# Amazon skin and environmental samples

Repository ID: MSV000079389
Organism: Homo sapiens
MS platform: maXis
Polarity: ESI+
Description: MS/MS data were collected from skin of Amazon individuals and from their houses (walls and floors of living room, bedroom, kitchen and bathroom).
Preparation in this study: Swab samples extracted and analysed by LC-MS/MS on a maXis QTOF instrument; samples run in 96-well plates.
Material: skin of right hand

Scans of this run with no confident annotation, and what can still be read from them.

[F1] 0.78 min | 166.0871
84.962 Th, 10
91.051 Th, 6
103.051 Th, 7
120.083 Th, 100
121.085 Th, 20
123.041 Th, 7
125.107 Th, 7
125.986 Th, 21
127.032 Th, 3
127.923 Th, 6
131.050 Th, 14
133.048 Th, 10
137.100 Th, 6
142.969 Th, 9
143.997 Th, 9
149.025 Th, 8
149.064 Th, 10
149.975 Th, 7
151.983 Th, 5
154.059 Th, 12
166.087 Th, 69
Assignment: Ion formula C9H12NO2+; adduct and structure open.

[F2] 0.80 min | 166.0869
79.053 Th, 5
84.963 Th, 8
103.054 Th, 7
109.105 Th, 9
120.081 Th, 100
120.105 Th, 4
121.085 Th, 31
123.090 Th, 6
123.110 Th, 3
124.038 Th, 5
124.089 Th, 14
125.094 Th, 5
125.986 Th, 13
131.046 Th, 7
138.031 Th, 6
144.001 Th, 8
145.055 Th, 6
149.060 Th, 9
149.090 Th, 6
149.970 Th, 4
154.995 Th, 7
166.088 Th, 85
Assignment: C9H12NO2+; most likely C9H11NO2 as [M+H]+. No structure assigned. Confidence 0.88.
Annotated peaks: 166.088 = precursor; 149.060 = C9H9O2+ (NH3 lost); 120.081 = C8H10N+ (CH2O2 lost); 103.054 = C8H7+ (CH5NO2 lost); 79.053 = C6H7+ (C3H5NO2 lost)

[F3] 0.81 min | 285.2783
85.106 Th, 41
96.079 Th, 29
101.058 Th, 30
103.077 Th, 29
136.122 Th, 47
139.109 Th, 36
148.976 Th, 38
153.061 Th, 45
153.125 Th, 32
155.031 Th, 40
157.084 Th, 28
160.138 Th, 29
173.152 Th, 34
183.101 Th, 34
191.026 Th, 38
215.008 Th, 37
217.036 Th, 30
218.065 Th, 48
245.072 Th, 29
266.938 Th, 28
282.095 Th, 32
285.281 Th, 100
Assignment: Best ion formula, uncertain: C18H37O2+. This scan alone may not settle the call. Some main peaks are unassigned, so the spectrum may be mixed.

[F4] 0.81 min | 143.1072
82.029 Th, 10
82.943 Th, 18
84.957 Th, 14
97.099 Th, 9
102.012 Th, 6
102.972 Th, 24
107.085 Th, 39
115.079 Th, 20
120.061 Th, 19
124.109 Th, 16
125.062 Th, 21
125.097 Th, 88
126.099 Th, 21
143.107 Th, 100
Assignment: C8H15O2+; most likely C8H14O2 as [M+H]+. No structure assigned.

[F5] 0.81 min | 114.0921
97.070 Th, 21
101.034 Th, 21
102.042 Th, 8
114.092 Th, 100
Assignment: Ion formula C6H12NO+; adduct and structure open. This scan alone may not settle the call.

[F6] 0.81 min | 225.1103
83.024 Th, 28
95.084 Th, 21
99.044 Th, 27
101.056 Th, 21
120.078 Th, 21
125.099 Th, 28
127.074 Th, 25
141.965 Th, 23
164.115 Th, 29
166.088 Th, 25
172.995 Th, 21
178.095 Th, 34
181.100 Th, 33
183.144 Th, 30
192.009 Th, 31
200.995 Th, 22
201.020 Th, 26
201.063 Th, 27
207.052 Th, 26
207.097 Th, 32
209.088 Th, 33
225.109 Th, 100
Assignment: Best ion formula, uncertain: C10H18NaO4+. This spectrum alone may not be enough to confirm it. Some main peaks are unassigned, so the spectrum may be mixed.

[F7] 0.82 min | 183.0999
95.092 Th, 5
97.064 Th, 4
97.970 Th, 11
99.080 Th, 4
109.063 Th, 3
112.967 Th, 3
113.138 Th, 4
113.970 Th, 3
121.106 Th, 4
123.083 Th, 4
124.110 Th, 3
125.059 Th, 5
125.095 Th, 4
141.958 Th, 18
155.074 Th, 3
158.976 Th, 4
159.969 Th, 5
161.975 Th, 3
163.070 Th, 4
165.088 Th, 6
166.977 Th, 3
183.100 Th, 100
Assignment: Best ion formula, uncertain: C6H11N6O+. This scan alone may not settle the call.

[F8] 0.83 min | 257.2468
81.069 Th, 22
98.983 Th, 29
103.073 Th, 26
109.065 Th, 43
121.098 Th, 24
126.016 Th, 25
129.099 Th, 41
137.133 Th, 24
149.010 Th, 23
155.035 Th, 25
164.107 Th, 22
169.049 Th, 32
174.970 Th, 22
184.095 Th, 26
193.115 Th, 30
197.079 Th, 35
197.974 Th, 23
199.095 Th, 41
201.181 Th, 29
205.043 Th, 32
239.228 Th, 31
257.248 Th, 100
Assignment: Best ion formula, uncertain: C16H33O2+. This scan alone may not settle the call. Some main peaks are unassigned, so the spectrum may be mixed.
